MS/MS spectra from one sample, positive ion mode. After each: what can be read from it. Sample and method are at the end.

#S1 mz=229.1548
86.0966 / 52 <C5H12N+ (loss of C6H9NO3)>; 116.0707 / 100 <C5H10NO2+ (loss of C6H11NO)>; 121.0649 / 4; 150.0676 / 2;
183.1132 / 2; 229.1549 / 17 <precursor>
Which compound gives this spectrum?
Tentatively H-Ile-Pro-OH, CCC(C)C(N)C(=O)N1CCCC1C(=O)O or a related isomer (C11H20N2O3, [M+H]+). Likely class: Carboxylic acids and derivatives. Confidence 0.51. Retention 1.0 min.
Chance of each structure for C11H20N2O3 [M+H]+: H-Ile-Pro-OH, CCC(C)C(N)C(=O)N1CCCC1C(=O)O, p=0.18; Leucylproline, CC(C)CC(N)C(=O)N1CCCC1C(=O)O, p=0.14; something else, p=0.68

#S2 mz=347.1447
84.0448 / 2; 96.0445 / 4 <C5H6NO+>; 98.0600 / 4 <C5H8NO+>; 116.0703 / 2;
126.0551 / 12 <C6H8NO2+>; 138.0550 / 100 <C7H8NO2+>; 144.0656 / 17 <C6H10NO3+>; 162.0760 / 5 <C6H12NO4+ (loss of C8H11NO4)>;
168.0656 / 21 <C8H10NO3+ (loss of C6H13NO5)>; 186.0764 / 11 <C8H12NO4+ (loss of C6H11NO4)>; 304.1288 / 4
What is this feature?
Tentatively (NAM)-A, CC(=O)NC1C(O)OC(CO)C(O)C1OC(C)C(=O)NC(C)C(=O)O (C14H24N2O9, [M+H-H2O]+). Likely class: Organooxygen compounds. Confidence 0.51. Retention 1.2 min.
Chance of each structure for C14H24N2O9 [M+H-H2O]+: (NAM)-A, CC(=O)NC1C(O)OC(CO)C(O)C1OC(C)C(=O)NC(C)C(=O)O, p=0.51; something else, p=0.49

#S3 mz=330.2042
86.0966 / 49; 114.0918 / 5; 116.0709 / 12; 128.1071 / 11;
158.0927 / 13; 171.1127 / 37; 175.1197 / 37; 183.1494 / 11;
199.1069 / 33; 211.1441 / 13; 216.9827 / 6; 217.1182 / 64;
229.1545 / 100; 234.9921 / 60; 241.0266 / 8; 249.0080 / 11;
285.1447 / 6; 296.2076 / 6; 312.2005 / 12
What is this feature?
Fragments with one fitting formula: 158.0927 C6H12N3O2+, 128.1071 C7H14NO+, 116.0709 C5H10NO2+, 114.0918 C6H12NO+, 86.0966 C5H12N+. Formula: undetermined. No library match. Retention 1.3 min.

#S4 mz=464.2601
84.0810 / 46 <C5H10N+>; 126.0915 / 55 <C7H12NO+>; 164.1069 / 9 <C10H14NO+>; 176.1069 / 2;
191.1186 / 2; 194.1176 / 2; 195.1491 / 5 <C11H19N2O+>; 210.1128 / 25 <C11H16NO3+>;
221.1288 / 6 <C12H17N2O2+>; 235.1448 / 2; 240.1236 / 8 <C12H18NO4+>; 241.1553 / 12 <C12H21N2O3+>;
253.1551 / 3; 267.1340 / 6; 279.1337 / 2; 290.1468 / 20;
302.2084 / 9 <C14H28N3O4+ (loss of C6H10O5)>; 312.1918 / 6 <C15H26N3O4+ (loss of C5H12O5)>; 334.2122 / 23 <C18H28N3O3+ (loss of C2H10O6)>; 362.2083 / 2;
364.2229 / 3; 374.2082 / 2; 380.2183 / 100 <C19H30N3O5+ (loss of CH8O4)>; 392.2194 / 10 <C20H30N3O5+ (loss of H8O4)>;
410.2288 / 59 <C20H32N3O6+ (loss of 3 H2O)>; 428.2404 / 7 <C20H34N3O7+ (loss of 2 H2O)>; 446.2494 / 8 <C20H36N3O8+ (loss of H2O)>; 464.2615 / 9 <precursor>
Which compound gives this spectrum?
Likely formula C20H37N3O9 ([M+H]+, ion C20H38N3O9+). Confidence 0.81. Retention 1.0 min.

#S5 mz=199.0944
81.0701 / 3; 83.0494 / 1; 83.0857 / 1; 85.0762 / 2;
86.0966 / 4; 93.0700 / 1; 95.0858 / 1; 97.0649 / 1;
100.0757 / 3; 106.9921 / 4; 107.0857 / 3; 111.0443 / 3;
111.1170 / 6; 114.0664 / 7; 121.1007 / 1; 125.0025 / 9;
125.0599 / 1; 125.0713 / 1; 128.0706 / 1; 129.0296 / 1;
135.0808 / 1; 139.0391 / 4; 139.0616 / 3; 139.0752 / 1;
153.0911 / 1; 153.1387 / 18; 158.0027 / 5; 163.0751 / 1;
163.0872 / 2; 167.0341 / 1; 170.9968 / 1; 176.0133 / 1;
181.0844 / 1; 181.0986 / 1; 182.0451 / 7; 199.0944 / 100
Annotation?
Fragments with one fitting formula: 139.0616 C5H7N4O+, 139.0391 C7H7O3+, 128.0706 C6H10NO2+, 125.0713 C6H9N2O+, 121.1007 C9H13+, 114.0664 C4H8N3O+, 83.0857 C6H11+. Formula: undetermined. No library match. Retention 1.0 min.

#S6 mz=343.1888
85.0286 / 2; 105.0336 / 2; 130.0653 / 24 <C9H8N+>; 132.0809 / 5 <C9H10N+>;
153.0659 / 12 <C7H9N2O2+ (loss of C10H14N4)>; 155.0814 / 20 <C7H11N2O2+ (loss of C10H12N4)>; 163.0752 / 2; 170.0599 / 5 <C11H8NO+ (loss of C6H15N5O)>;
173.0920 / 9; 197.1029 / 2; 239.1175 / 2; 256.1450 / 2;
283.1552 / 5 <C16H19N4O+ (loss of CH4N2O)>; 284.1391 / 63 <C16H18N3O2+ (loss of CH5N3)>; 326.1610 / 14 <C17H20N5O2+ (loss of NH3)>; 343.1878 / 100 <precursor>
Annotation?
Tentatively NC(N)=NCCCC1NC(=O)C(Cc2c[nH]c3ccccc23)NC1=O or a related isomer (C17H22N6O2, [M+H]+). Likely class: Indoles and derivatives. Confidence 0.56. Retention 1.1 min.
Chance of each structure for C17H22N6O2 [M+H]+: NC(N)=NCCCC1NC(=O)C(Cc2c[nH]c3ccccc23)NC1=O, p=0.56; something else, p=0.44

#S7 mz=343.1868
115.0865 / 3 <C5H11N2O+>; 130.0652 / 22 <C9H8N+>; 132.0809 / 5 <C9H10N+>; 153.0660 / 9 <C7H9N2O2+ (loss of C10H14N4)>;
155.0815 / 19 <C7H11N2O2+ (loss of C10H12N4)>; 170.0602 / 7 <C11H8NO+ (loss of C6H15N5O)>; 173.0921 / 7; 197.1039 / 3 <C8H13N4O2+ (loss of C9H10N2)>;
283.1540 / 6; 284.1390 / 57 <C16H18N3O2+ (loss of CH5N3)>; 326.1609 / 14 <C17H20N5O2+ (loss of NH3)>; 343.1877 / 100 <precursor>
What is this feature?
Tentatively NC(N)=NCCCC1NC(=O)C(Cc2c[nH]c3ccccc23)NC1=O or a related isomer (C17H22N6O2, [M+H]+). Likely class: Indoles and derivatives. Confidence 0.56. Retention 1.1 min.
Chance of each structure for C17H22N6O2 [M+H]+: NC(N)=NCCCC1NC(=O)C(Cc2c[nH]c3ccccc23)NC1=O, p=0.56; something else, p=0.44

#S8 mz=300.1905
84.0809 / 17 <C5H10N+>; 86.0965 / 9 <C5H12N+>; 96.0808 / 5 <C6H10N+>; 116.0708 / 4 <C5H10NO2+ (loss of C9H16N2O2)>;
126.0914 / 38 <C7H12NO+ (loss of C7H14N2O3)>; 136.0619 / 15; 138.0910 / 2; 140.1434 / 8 <C9H18N+ (loss of C5H8N2O4)>;
141.1023 / 47 <C7H13N2O+ (loss of C7H13NO3)>; 143.1180 / 4 <C7H15N2O+ (loss of C7H11NO3)>; 155.1182 / 4 <C8H15N2O+ (loss of C6H11NO3)>; 169.0974 / 35 <C8H13N2O2+ (loss of C6H13NO2)>;
183.1492 / 4; 187.1081 / 4; 201.1234 / 10 <C9H17N2O3+ (loss of C5H9NO)>; 229.1548 / 100 <C11H21N2O3+ (loss of C3H5NO)>;
241.1544 / 5 <C12H21N2O3+ (loss of C2H5NO)>; 254.1864 / 14 <C13H24N3O2+ (loss of CH2O2)>; 259.1156 / 12; 282.1811 / 4 <C14H24N3O3+ (loss of H2O)>;
300.1913 / 34 <precursor>
Which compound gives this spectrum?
Tentatively Ala-Pro-Ile, CCC(C)C(NC(=O)C1CCCN1C(=O)C(C)N)C(=O)O or a related isomer (C14H25N3O4, [M+H]+). Confidence 0.52. Retention 1.1 min.
Chance of each structure for C14H25N3O4 [M+H]+: Ala-Pro-Ile, CCC(C)C(NC(=O)C1CCCN1C(=O)C(C)N)C(=O)O, p=0.39; Ala-Pro-Leu, CC(C)CC(NC(=O)C1CCCN1C(=O)C(C)N)C(=O)O, p=0.18; something else, p=0.43

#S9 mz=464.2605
81.0338 / 4; 84.0810 / 43 <C5H10N+>; 112.0757 / 2; 126.0914 / 62 <C7H12NO+>;
143.1180 / 4; 164.1069 / 9 <C10H14NO+>; 191.1175 / 3; 194.1178 / 4;
195.1495 / 6 <C11H19N2O+>; 210.1125 / 29 <C11H16NO3+>; 221.1286 / 7 <C12H17N2O2+>; 239.1257 / 5;
240.1232 / 15 <C12H18NO4+>; 241.1555 / 14 <C12H21N2O3+>; 253.1548 / 2; 263.1392 / 4;
267.1338 / 6; 302.2076 / 6 <C14H28N3O4+ (loss of C6H10O5)>; 312.1916 / 5 <C15H26N3O4+ (loss of C5H12O5)>; 333.1816 / 2;
334.2124 / 15 <C18H28N3O3+ (loss of C2H10O6)>; 362.2076 / 5 <C19H28N3O4+ (loss of CH10O5)>; 368.2179 / 2; 380.2183 / 100 <C19H30N3O5+ (loss of CH8O4)>;
392.2173 / 15 <C20H30N3O5+ (loss of H8O4)>; 410.2290 / 61 <C20H32N3O6+ (loss of 3 H2O)>; 410.2831 / 2; 428.2390 / 5 <C20H34N3O7+ (loss of 2 H2O)>;
446.2500 / 8 <C20H36N3O8+ (loss of H2O)>; 464.2578 / 2 <precursor>
What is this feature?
Likely formula C20H37N3O9 ([M+H]+, ion C20H38N3O9+). Confidence 0.81. Retention 1.3 min.

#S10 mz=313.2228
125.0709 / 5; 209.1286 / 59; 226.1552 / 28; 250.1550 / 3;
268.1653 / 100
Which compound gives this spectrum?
Mass differences fit C2H7N to 268.1653. Tentative formulas, best first: C15H29N4O3+ (100% of fragment height). Top candidate: [M+H]+ of C15H28N4O3. Under C15H29N4O3+: peaks explained: 268.1653 C13H22N3O3+, 226.1552 C11H20N3O2+, 209.1286 C11H17N2O2+, 125.0709 C6H9N2O+. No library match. Retention 1.0 min.

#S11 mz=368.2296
87.0554 / 3; 110.0714 / 100 <C5H8N3+>; 116.1015 / 2; 120.0653 / 2;
120.0807 / 15 <C8H10N+>; 136.0760 / 2; 138.0663 / 4 <C6H8N3O+>; 158.8555 / 2;
159.1132 / 42 <C7H15N2O2+>; 164.1178 / 28 <C9H14N3+>; 176.1070 / 12 <C11H14NO+ (loss of C6H16N4O3)>; 182.0813 / 5 <C9H12NO3+ (loss of C8H18N4O)>;
187.1075 / 13 <C8H15N2O3+ (loss of C9H15N3O)>; 192.1120 / 4; 209.1400 / 78 <C10H17N4O+ (loss of C7H13NO3)>; 221.1295 / 5 <C12H17N2O2+ (loss of C5H13N3O2)>;
231.1700 / 4; 237.1350 / 55 <C11H17N4O2+ (loss of C6H13NO2)>; 315.9193 / 3; 332.2069 / 3;
350.1735 / 2; 368.2289 / 25 <precursor>
What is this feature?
Likely formula C17H29N5O4 ([M+H]+, ion C17H30N5O4+). Confidence 0.94. Retention 1.3 min.
Chance of each structure for C17H29N5O4 [M+H]+: CCC(C)C(NC(=O)C(NC(=O)C(N)Cc1cnc[nH]1)C(C)C)C(=O)O, p=0.17; CC(C)CC(NC(=O)C(NC(=O)C(N)Cc1cnc[nH]1)C(C)C)C(=O)O, p=0.06; something else, p=0.77

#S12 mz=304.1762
86.0965 / 2; 98.0601 / 6 <C5H8NO+>; 120.0809 / 4 <C8H10N+ (loss of C7H12N4O2)>; 145.0972 / 6 <C6H13N2O2+ (loss of C9H9N3)>;
173.0924 / 4; 175.0865 / 2; 200.1070 / 4 <C13H14NO+ (loss of C2H8N4O)>; 216.1499 / 2;
217.1338 / 22 <C13H17N2O+ (loss of C2H5N3O)>; 244.1444 / 5 <C14H18N3O+ (loss of CH4N2O)>; 245.1285 / 87 <C14H17N2O2+ (loss of CH5N3)>; 287.1499 / 14 <C15H19N4O2+ (loss of NH3)>;
304.1763 / 100 <precursor>
Best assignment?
Likely N=C(N)NCCCC1NC(=O)C(Cc2ccccc2)NC1=O or a close isomer (C15H21N5O2, [M+H]+). Likely class: Carboxylic acids and derivatives. Confidence 0.75. Retention 1.1 min.
Chance of each structure for C15H21N5O2 [M+H]+: N=C(N)NCCCC1NC(=O)C(Cc2ccccc2)NC1=O, p=0.75; something else, p=0.25

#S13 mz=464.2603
81.0336 / 3; 84.0809 / 42 <C5H10N+>; 126.0914 / 61 <C7H12NO+>; 162.0916 / 2;
164.1071 / 11 <C10H14NO+>; 176.1066 / 3; 191.1184 / 3; 194.1173 / 3;
195.1493 / 6 <C11H19N2O+>; 210.1126 / 28 <C11H16NO3+>; 221.1286 / 6 <C12H17N2O2+>; 235.1449 / 3;
240.1229 / 11 <C12H18NO4+>; 241.1548 / 13 <C12H21N2O3+>; 249.1234 / 3; 251.1388 / 3;
253.1544 / 5 <C13H21N2O3+>; 256.2010 / 4; 263.1384 / 2; 267.1342 / 4;
279.1328 / 3; 287.1744 / 2; 302.2071 / 9 <C14H28N3O4+ (loss of C6H10O5)>; 312.1910 / 9 <C15H26N3O4+ (loss of C5H12O5)>;
333.1828 / 3; 334.2118 / 19 <C18H28N3O3+ (loss of C2H10O6)>; 351.1921 / 3; 362.2080 / 3;
364.2240 / 3; 374.2081 / 4; 380.2182 / 100 <C19H30N3O5+ (loss of CH8O4)>; 392.2182 / 13 <C20H30N3O5+ (loss of H8O4)>;
410.2286 / 61 <C20H32N3O6+ (loss of 3 H2O)>; 428.2393 / 9 <C20H34N3O7+ (loss of 2 H2O)>; 446.2494 / 8 <C20H36N3O8+ (loss of H2O)>; 464.2602 / 4 <precursor>
What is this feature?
Likely formula C20H37N3O9 ([M+H]+, ion C20H38N3O9+). Confidence 0.82. Retention 1.2 min.

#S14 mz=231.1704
86.0965 / 67 <C5H12N+ (loss of C6H11NO3)>; 132.1019 / 100 <C6H14NO2+ (loss of C5H9NO)>; 149.1076 / 3; 185.1649 / 23 <C10H21N2O+ (loss of CH2O2)>;
213.1601 / 3; 231.1704 / 98 <precursor>
Identity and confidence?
Likely ValylIsoleucine, CCC(C)C(NC(=O)C(N)C(C)C)C(=O)O or a close isomer (C11H22N2O3, [M+H]+). Likely class: Carboxylic acids and derivatives. Confidence 0.71. Retention 1.3 min.

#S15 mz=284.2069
89.0598 / 46 <C4H9O2+ (loss of C8H21NO4)>; 105.0700 / 5 <C8H9+ (loss of C4H21NO6)>; 113.1070 / 4; 133.0860 / 51 <C6H13O3+ (loss of C6H17NO3)>;
140.0705 / 2; 151.0966 / 2; 177.1126 / 9; 195.1236 / 4 <C8H19O5+ (loss of C4H11NO)>;
239.1490 / 100 <C10H23O6+ (loss of C2H7N)>; 266.1375 / 16; 266.1849 / 2
What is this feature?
Tentatively 3,6,9,12,15-Pentaoxaheptadecan-1-ol, CCOCCOCCOCCOCCOCCO (C12H26O6, [M+NH4]+). Likely class: Organooxygen compounds. Confidence 0.53. Retention 0.9 min.
Chance of each structure for C12H26O6 [M+NH4]+: 3,6,9,12,15-Pentaoxaheptadecan-1-ol, CCOCCOCCOCCOCCOCCO, p=0.53; something else, p=0.47

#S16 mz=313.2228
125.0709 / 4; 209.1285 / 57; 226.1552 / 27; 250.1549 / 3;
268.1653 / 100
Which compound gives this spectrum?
Mass differences fit C2H7N to 268.1653. Tentative formulas, best first: C15H29N4O3+ (100% of fragment height). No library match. Retention 1.1 min.

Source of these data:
Organism: Amycolatopsis
Instrument: Q-Exactive
Preparation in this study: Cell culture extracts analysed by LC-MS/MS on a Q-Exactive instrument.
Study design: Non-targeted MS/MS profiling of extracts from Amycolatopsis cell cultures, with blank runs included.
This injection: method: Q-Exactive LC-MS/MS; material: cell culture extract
Data set: Amycolatopsis Extracts
Tags: Amycolatopsis, LC-MS/MS, extracts
